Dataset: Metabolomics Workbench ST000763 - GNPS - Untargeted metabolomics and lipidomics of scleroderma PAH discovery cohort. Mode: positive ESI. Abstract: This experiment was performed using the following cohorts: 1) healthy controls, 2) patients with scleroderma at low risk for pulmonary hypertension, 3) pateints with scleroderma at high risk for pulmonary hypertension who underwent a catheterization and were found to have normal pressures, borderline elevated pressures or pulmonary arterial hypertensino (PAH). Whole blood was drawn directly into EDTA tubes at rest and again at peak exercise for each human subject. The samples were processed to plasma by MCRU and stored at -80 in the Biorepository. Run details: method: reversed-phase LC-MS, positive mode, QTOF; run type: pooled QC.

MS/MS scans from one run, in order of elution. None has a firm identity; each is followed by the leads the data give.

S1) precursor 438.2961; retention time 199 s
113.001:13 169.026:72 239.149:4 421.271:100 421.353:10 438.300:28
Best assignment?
Precursor loses NH3 to 421.271. Ranked ion formulas (unconfirmed): C21H45NO6P+ (score 0.70, explains 77%). Assuming C21H45NO6P+: fragments: 421.271 C21H42O6P+, 169.026 C4H10O5P+, 113.001 CH6O4P+.

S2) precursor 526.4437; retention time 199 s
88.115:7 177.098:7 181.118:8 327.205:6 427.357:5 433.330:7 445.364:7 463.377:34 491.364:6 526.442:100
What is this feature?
Not annotated.

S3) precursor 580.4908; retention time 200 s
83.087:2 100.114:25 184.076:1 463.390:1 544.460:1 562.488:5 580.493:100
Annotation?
Tentative composition C35H66NO5+. This scan alone may not settle the call.

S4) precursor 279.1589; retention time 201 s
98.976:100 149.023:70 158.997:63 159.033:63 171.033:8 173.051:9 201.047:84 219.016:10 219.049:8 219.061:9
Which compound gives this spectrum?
Tentative composition C16H23O4+. May be an in-source fragment. Much of the strong signal is not assigned to this ion.

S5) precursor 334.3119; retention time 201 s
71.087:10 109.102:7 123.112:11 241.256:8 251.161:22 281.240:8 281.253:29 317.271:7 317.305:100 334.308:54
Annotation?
Small ions: 71.087 C5H11+.

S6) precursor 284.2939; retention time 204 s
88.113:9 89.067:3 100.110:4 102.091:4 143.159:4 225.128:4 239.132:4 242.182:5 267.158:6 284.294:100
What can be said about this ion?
Tentative composition C18H38NO+.

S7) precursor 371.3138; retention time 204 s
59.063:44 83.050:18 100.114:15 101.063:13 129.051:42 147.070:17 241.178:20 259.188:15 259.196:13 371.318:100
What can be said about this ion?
Composition C22H43O4+; not identified further. This scan alone may not settle the call.

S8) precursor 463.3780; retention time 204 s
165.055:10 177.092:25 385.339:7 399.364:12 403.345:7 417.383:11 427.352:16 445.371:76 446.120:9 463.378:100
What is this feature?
Tentative composition C29H51O4+. This scan alone may not settle the call. (p = 0.73).
Possible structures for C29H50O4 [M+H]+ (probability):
- Alpha-Tocospiro A, CC(=O)C1(O)C(C)=C(C)C(=O)C12CCC(C)(CCCC(C)CCCC(C)CCCC(C)C)O2 0.10
- other 0.90
Peaks:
- 165.055 C9H9O3+
- 177.092 C11H13O2+
- 399.364 C28H47O+
- 445.371 C29H49O3+
- 463.378 precursor

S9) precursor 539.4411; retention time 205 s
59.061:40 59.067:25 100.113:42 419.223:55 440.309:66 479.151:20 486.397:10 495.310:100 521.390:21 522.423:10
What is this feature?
Small ions: 100.113 C6H14N+, 59.061 C2H7N2+.

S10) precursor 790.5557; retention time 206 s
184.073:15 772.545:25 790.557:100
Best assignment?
Tentative composition C42H81NO10P+. Class: Glycerophospholipids. (p = 0.65).
Peaks:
- 184.073 C5H15NO4P+
- 772.545 C42H79NO9P+
- 790.557 precursor

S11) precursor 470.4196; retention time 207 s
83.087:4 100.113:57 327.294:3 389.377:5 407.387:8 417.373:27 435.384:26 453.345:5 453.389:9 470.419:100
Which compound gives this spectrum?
Composition C28H56NO4+; not identified further. This scan alone may not settle the call.

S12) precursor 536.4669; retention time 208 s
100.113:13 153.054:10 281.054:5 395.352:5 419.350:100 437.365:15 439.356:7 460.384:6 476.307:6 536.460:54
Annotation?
Ranked ion formulas (unconfirmed): C33H62NO4+ (score 0.87, explains 57%). Assuming C33H62NO4+: fragment formulas: 419.350 C27H47O3+, 395.352 C25H47O3+, 153.054 C8H9O3+.

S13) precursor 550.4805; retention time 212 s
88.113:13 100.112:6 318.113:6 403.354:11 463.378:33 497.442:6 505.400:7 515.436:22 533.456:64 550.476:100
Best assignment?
Precursor loses NH3 to 533.456. Ranked ion formulas (unconfirmed): C34H64NO4+ (score 0.83, explains 58%). Assuming C34H64NO4+: fragment formulas: 533.456 C34H61O4+, 463.378 C29H51O4+.

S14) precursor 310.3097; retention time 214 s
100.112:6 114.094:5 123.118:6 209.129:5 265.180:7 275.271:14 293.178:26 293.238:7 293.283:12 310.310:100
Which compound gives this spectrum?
Tentative composition C20H40NO+.

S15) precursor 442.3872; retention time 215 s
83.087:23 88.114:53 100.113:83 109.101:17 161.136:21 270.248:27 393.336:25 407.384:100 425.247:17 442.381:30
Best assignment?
Tentative composition C26H52NO4+.

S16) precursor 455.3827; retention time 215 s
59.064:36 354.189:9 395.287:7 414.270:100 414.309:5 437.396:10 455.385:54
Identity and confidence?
Tentative composition C26H51N2O4+. Another ion of the same compound would help confirm this.

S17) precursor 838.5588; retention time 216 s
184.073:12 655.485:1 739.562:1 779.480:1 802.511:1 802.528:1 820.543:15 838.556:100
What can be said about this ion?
Composition C46H81NO10P+; not identified further.

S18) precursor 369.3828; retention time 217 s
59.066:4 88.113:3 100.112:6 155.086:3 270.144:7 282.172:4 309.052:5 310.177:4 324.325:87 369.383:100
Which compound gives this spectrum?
[M+H]+ of C23H48N2O; probably Stearamidopropyl dimethylamine, CCCCCCCCCCCCCCCCCC(=O)NCCCN(C)C or a near isomer. Class: Fatty Acyls. This scan alone may not settle the call. (p = 0.77).
Possible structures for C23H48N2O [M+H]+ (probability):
- Stearamidopropyl dimethylamine, CCCCCCCCCCCCCCCCCC(=O)NCCCN(C)C 0.77
- other 0.23
Peaks:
- 100.112 C6H14N+
- 324.325 C21H42NO+
- 369.383 precursor

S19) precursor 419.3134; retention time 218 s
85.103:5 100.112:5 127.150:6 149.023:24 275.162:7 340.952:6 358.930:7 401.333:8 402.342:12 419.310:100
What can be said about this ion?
Small ions: 100.112 C6H14N+.

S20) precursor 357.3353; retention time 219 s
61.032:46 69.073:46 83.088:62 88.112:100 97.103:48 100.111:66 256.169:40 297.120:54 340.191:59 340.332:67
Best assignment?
Tentative composition C22H45O3+. This scan alone may not settle the call. Much of the strong signal is not assigned to this ion.

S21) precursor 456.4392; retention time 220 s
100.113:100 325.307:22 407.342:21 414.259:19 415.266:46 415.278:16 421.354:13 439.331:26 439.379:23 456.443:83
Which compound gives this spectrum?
Tentative composition C28H58NO3+.

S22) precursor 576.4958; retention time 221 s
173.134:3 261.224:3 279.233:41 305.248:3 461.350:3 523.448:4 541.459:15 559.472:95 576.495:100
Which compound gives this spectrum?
Precursor loses NH3 to 559.472, H2O + NH3 to 541.459. Ranked ion formulas (unconfirmed): C36H66NO4+ (score 0.89, explains 78%). The first would be C36H62O4 as [M+NH4]+. Assuming C36H66NO4+: main product ions: 559.472 C36H63O4+, 541.459 C36H61O3+, 523.448 C36H59O2+, 279.233 C18H31O2+.

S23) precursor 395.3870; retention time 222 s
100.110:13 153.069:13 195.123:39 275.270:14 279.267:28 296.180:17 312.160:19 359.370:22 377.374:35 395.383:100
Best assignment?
Unknown.

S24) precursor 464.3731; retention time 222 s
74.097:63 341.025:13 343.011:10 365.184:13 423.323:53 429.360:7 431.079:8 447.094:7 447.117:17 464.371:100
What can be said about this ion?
Tentative composition C28H50NO4+. This scan alone may not settle the call.

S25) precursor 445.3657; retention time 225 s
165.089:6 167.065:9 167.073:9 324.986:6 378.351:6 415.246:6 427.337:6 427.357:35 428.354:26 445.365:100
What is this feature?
Tentative composition C29H49O3+.

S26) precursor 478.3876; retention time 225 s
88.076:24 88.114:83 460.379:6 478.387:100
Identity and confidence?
Tentative composition C29H52NO4+. This scan alone may not settle the call.

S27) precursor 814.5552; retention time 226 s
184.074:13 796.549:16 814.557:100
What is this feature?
Likely formula C44H80NO10P ([M+H]+, ion C44H81NO10P+). Class: Glycerophospholipids. (p = 0.95).
Peaks:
- 184.074 C5H15NO4P+
- 796.549 C44H79NO9P+
- 814.557 precursor

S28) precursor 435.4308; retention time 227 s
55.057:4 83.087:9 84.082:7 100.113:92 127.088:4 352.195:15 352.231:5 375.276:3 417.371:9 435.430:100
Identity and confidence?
Tentative composition C28H55N2O+. This scan alone may not settle the call. (p = 0.72).
Peaks:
- 83.087 C6H11+
- 84.082 C5H10N+
- 100.113 C6H14N+
- 127.088 C6H11N2O+
- 435.430 precursor

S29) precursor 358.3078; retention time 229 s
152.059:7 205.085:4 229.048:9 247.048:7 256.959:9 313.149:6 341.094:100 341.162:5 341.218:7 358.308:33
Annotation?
Composition C22H41NNaO+; not identified further. Another ion of the same compound would help confirm this. Much of the strong signal is not assigned to this ion.

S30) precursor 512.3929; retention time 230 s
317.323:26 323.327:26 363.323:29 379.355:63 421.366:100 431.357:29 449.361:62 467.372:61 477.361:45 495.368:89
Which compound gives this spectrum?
Likely formula C29H50O6 ([M+NH4]+, ion C29H54NO6+). This scan alone may not settle the call. (p = 0.81).
Peaks:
- 379.355 C25H47O2+
- 421.366 C27H49O3+
- 449.361 C28H49O4+
- 467.372 C28H51O5+
- 495.368 C29H51O6+
